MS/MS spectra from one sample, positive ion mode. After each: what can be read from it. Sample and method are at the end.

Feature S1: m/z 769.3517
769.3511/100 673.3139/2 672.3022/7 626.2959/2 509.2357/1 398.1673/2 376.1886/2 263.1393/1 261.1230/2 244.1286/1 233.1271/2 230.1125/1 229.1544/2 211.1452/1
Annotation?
Ion C39H50N6NaO9+, likely [M+Na]+ of C39H50N6O9; structure open. Likely class: Polypeptides. Another ion of the same compound would help confirm this. Observed at 318 s.

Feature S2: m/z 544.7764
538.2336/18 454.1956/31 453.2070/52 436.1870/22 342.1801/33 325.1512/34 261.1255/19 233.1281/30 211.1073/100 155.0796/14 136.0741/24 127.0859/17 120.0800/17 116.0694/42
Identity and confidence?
Low-mass fragments fit 120.0800 C8H10N+, 116.0694 C5H10NO2+. Observed at 313 s.

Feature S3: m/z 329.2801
214.0701/7 186.0784/10 147.1134/9(C6H15N2O2+) 136.0606/8 130.0844/100(C6H12NO2+) 129.0998/28 129.0796/7 113.0714/7(C5H9N2O+) 112.0694/9 109.0987/7 105.0317/7(C7H5O+) 95.0837/13(C7H11+) 85.0839/12 84.0788/54
Annotation?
Tentatively Lys-C12:0, CCCCCCCCCCCC(=O)NC(CCCCN)C(=O)O or a related isomer (C18H36N2O3, [M+H]+). Likely class: Carboxylic acids and derivatives. Observed at 358 s.
Chance of each structure for C18H36N2O3 [M+H]+: Lys-C12:0, CCCCCCCCCCCC(=O)NC(CCCCN)C(=O)O: 0.22; Lauroyl Lysine, CCCCCCCCCCCC(=O)NCCCCC(N)C(=O)O: 0.16; none of these: 0.62

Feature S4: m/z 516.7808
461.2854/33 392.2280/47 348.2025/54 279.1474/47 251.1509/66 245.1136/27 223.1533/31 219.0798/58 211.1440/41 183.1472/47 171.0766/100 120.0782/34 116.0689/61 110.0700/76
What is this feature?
Low-mass fragments fit 116.0689 C5H10NO2+. Observed at 304 s.

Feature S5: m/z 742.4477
742.4477/51(C38H60N7O8+ precursor) 625.3705/39 597.3762/21 512.2866/38(C27H38N5O5+) 484.2920/28 442.3080/25 441.3065/100 399.2019/28 324.2285/44 284.1393/21 231.1705/32(C11H23N2O3+) 211.1439/90(C11H19N2O2+) 183.1477/67(C10H19N2O+) 155.0809/33(C7H11N2O2+)
Best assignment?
Tentatively CCC(C)C(NC(=O)C(NC(=O)C1CCCN1C(=O)C(Cc1ccccc1)NC(=O)C1CCCN1C(=O)CN)C(C)CC)C(=O)NC(C(=O)O)C(C)C or a related isomer (C38H59N7O8, [M+H]+). Likely class: Polypeptides. Observed at 311 s.
Chance of each structure for C38H59N7O8 [M+H]+: CCC(C)C(NC(=O)C(NC(=O)C1CCCN1C(=O)C(Cc1ccccc1)NC(=O)C1CCCN1C(=O)CN)C(C)CC)C(=O)NC(C(=O)O)C(C)C: 0.42; CCC(C)C(NC(=O)C1CCCN1C(=O)C(Cc1ccccc1)NC(=O)C1CCCN1C(=O)CN)C(=O)NC(CC(C)C)C(=O)NC(C(=O)O)C(C)C: 0.12; none of these: 0.46

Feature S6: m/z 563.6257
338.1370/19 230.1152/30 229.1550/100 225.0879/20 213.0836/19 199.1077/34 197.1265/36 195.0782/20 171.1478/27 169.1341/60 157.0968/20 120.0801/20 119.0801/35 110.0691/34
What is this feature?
Low-mass fragments fit 169.1341 C9H17N2O+, 120.0801 C8H10N+, 119.0801 C4H11N2O2+. Observed at 323 s.

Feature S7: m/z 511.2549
461.7113/4 448.2392/4 283.1082/17(C16H15N2O3+) 257.1203/4 256.1117/14(C19H14N+) 255.1126/59(C15H15N2O2+) 235.1336/3 229.1494/9 228.1215/19 227.1182/100(C14H15N2O+) 211.1487/4(C16H19+) 136.0731/5 130.0638/8(C9H8N+) 110.0750/5
Best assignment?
Ion C27H35N4O6+, likely [M+H]+ of C27H34N4O6; structure open. Observed at 327 s.

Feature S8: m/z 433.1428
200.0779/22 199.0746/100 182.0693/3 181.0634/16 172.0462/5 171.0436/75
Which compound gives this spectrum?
[M+H]+ of C21H24N2O6S, probably CCOc1ccc2ccccc2c1C(=O)NC(C(=O)O)C1NC(C(=O)O)C(C)(C)S1. Observed at 318 s.
Chance of each structure for C21H24N2O6S [M+H]+: CCOc1ccc2ccccc2c1C(=O)NC(C(=O)O)C1NC(C(=O)O)C(C)(C)S1: 0.70; none of these: 0.30

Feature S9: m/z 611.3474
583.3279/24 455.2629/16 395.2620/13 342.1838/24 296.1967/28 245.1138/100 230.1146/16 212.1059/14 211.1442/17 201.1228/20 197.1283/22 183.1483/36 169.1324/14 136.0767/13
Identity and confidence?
Unassigned. Observed at 311 s.

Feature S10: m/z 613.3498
583.3226/29 455.2666/24(C18H39N4O9+) 344.1838/16(C20H26NO4+) 342.1816/23 296.1954/22(C15H26N3O3+) 246.1178/13 245.1132/100(C10H17N2O5+) 227.1033/19(C10H15N2O4+) 212.1018/13(C9H14N3O3+) 201.1239/36(C9H17N2O3+) 197.1274/29(C10H17N2O2+) 173.1272/19(C8H17N2O2+) 169.1325/17(C9H17N2O+) 120.0792/12(C8H10N+)
What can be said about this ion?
Ion formula probably C29H49N4O10+. Observed at 307 s.

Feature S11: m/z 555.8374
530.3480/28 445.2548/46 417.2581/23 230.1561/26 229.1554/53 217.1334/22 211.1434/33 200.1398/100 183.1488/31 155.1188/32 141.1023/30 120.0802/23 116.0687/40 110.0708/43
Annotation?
Low-mass fragments fit 120.0802 C8H10N+, 116.0687 C5H10NO2+. Observed at 304 s.

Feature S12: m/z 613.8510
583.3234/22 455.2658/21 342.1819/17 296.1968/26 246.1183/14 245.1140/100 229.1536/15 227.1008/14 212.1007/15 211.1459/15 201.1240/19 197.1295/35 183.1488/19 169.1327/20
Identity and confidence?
Unknown. Observed at 310 s.

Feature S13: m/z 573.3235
461.2907/14 455.2632/10 392.2306/16 348.2057/15(C22H26N3O+) 344.1804/10(C15H26N3O6+) 344.1246/10 342.1789/12 251.1477/19 230.1577/16 229.1540/100(C11H21N2O3+) 227.0982/11(C5H15N4O6+) 219.0810/14 171.0765/14(C7H11N2O3+) 110.0706/15(C5H8N3+)
What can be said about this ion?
Ion formula probably C25H45N6O9+. Observed at 331 s.

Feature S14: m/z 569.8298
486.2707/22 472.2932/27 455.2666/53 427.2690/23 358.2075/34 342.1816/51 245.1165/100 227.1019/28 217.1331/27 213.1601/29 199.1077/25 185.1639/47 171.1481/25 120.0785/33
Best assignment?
No annotation. Observed at 314 s.

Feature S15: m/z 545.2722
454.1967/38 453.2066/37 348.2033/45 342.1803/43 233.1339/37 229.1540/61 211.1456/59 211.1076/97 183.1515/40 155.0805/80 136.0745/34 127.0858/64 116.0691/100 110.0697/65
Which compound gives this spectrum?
Low-mass fragments fit 116.0691 C5H10NO2+. Observed at 315 s.

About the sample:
Organism: Staphylococcus aureus
Acquired on: impact
This injection: time: 1.50 h; method: positive polarity, MS2; strain: D712; medium: CA-MHB
Title: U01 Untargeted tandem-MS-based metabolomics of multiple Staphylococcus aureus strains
